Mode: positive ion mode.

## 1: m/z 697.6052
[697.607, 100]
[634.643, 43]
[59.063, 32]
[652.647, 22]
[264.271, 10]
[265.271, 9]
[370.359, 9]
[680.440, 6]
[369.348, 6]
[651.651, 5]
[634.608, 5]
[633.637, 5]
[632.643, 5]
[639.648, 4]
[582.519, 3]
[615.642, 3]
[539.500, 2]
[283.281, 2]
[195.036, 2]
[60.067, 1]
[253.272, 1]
Tentative composition C41H81N2O6+. Another ion of the same compound would help confirm this. tR 8.9 min.

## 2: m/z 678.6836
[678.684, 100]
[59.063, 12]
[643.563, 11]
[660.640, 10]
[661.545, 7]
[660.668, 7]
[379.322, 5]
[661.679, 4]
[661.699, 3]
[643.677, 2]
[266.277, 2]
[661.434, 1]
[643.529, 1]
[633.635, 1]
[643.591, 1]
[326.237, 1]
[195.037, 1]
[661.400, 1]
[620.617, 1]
Reads as inorganic or metal-containing ion. A better scan would help confirm this. tR 8.9 min.

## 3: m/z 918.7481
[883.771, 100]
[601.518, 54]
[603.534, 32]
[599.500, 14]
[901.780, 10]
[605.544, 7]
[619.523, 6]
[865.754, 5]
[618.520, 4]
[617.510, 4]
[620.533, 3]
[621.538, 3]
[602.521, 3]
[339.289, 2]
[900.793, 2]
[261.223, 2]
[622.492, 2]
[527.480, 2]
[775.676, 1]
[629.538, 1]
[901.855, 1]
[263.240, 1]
Tentative composition C59H98NO6+. What was isolated is the M+2 isotope of that ion. tR 9.6 min.

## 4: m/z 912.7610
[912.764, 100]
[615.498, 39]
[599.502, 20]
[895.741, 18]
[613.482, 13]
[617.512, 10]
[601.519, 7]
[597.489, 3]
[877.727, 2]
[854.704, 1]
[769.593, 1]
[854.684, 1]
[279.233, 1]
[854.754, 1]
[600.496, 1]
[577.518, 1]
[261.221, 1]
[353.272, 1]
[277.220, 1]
Tentative composition C57H102NO7+. tR 9.2 min.

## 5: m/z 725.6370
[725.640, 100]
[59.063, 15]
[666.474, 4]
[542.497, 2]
The ion is C43H85N2O6+. Another ion of the same compound would help confirm this. tR 9.2 min.

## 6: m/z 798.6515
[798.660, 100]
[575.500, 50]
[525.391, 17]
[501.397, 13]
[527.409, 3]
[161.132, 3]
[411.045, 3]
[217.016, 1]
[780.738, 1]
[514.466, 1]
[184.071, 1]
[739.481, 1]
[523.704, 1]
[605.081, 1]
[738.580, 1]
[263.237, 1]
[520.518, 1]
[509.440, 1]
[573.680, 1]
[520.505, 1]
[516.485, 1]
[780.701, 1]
Tentative composition C50H88NO6+. tR 9.4 min.

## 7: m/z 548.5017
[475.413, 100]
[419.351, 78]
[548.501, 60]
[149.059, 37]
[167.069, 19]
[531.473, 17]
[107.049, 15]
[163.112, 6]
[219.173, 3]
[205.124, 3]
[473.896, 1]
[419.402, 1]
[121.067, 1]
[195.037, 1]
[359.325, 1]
Likely Irganox 1076, CCCCCCCCCCCCCCCCCCOC(=O)CCc1cc(C(C)(C)C)c(O)c(C(C)(C)C)c1 or a close isomer (C35H62O3, [M+NH4]+). Likely class: Fatty Acyls. tR 8.4 min.
Possible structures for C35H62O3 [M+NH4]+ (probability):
Irganox 1076, CCCCCCCCCCCCCCCCCCOC(=O)CCc1cc(C(C)(C)C)c(O)c(C(C)(C)C)c1, p=77%
octadecyl 3-(2,3-ditert-butyl-4-hydroxyphenyl)propanoate, CCCCCCCCCCCCCCCCCCOC(=O)CCc1ccc(O)c(C(C)(C)C)c1C(C)(C)C, p=3%
not listed, p=20%

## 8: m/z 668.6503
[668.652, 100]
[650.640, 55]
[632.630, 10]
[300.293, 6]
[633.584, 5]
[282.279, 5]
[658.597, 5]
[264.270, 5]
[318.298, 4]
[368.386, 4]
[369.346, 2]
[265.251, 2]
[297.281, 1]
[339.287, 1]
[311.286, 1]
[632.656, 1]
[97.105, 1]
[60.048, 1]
Losses from the precursor: H2O to 650.640, 2 H2O to 632.630. tR 8.8 min.

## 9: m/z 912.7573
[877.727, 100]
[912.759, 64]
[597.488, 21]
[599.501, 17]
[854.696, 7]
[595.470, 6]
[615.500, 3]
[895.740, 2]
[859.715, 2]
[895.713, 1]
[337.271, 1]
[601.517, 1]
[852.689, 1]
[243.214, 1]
Tentative composition C57H100NO7+. What was isolated is the M+2 isotope of that ion. tR 8.8 min.

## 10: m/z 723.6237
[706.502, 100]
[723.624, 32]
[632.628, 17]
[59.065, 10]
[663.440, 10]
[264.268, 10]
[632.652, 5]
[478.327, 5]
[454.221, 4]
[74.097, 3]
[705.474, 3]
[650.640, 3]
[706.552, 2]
Tentative composition C43H83N2O6+. Another ion of the same compound would help confirm this. tR 8.9 min.

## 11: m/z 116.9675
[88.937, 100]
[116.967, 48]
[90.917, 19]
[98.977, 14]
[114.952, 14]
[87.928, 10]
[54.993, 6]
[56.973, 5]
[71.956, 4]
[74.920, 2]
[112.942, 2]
Reads as inorganic or metal-containing ion. tR 8.9 min.

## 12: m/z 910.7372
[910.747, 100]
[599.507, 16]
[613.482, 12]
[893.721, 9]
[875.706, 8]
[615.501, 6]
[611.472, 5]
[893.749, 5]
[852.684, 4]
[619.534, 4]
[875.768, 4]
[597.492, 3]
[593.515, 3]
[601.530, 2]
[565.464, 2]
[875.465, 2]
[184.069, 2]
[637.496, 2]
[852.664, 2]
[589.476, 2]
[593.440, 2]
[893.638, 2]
Tentative composition C55H101NNaO7+. Another ion of the same compound would help confirm this. tR 9.2 min.

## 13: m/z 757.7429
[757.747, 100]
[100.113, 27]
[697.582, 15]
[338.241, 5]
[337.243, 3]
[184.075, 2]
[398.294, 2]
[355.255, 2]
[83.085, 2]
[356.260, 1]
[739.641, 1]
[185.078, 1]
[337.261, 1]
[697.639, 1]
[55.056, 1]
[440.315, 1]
Fragments with one fitting formula: 100.113 C6H14N+, 83.085 C6H11+. tR 9.3 min.

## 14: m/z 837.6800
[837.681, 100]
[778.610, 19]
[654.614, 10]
Likely the lipid SM 42:1;O2 (C47H95N2O6P, [M+Na]+). tR 8.7 min.

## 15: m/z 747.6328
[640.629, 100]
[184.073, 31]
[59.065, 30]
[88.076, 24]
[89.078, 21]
A weak lead: SM 37:0;O2, C42H87N2O6P, [M+H]+. A better scan would help confirm this. tR 9.3 min.

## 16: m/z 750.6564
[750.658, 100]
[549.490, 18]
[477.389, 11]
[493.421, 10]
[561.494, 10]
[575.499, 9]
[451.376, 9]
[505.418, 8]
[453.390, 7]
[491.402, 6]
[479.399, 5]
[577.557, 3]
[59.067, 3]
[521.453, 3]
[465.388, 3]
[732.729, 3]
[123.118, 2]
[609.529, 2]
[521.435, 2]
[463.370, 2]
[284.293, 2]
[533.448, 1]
Tentative composition C46H88NO6+. A better scan would help confirm this. tR 9.5 min.

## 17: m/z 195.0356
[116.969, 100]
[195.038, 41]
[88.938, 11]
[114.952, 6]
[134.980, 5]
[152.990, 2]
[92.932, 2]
Reads as inorganic or metal-containing ion. tR 9.0 min.

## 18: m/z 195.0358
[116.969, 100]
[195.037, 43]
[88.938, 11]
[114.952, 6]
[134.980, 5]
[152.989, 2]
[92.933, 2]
Reads as inorganic or metal-containing ion. tR 8.4 min.

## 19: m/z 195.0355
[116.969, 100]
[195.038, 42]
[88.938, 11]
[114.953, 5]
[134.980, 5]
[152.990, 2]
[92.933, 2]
Reads as inorganic or metal-containing ion. tR 9.6 min.

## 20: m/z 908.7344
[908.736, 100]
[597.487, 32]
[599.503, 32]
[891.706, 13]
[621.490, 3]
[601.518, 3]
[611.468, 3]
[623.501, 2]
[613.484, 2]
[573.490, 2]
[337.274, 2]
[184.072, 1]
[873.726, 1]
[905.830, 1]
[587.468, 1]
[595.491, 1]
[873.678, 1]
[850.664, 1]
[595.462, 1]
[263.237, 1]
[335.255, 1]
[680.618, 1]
Ion C57H98NO7+, likely [M+NH4]+ of C57H94O7; structure open. Likely class: Glycerolipids. tR 9.4 min.

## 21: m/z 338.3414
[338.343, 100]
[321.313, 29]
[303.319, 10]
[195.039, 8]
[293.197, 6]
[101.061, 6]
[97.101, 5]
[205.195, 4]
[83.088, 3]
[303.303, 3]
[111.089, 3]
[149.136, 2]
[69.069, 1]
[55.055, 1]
The ion is C22H44NO+. tR 9.3 min.

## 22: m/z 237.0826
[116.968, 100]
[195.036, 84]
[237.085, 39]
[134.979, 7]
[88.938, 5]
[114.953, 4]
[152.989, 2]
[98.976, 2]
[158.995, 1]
Likely calcium adduct ion: CaC8H21O3S+. tR 9.3 min.

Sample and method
Organism or sample type: Homo sapiens
Material: serum
Method: positive mode
Time: 3 months
Clinical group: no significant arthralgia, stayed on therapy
Treatment: aromatase inhibitor therapy
Project: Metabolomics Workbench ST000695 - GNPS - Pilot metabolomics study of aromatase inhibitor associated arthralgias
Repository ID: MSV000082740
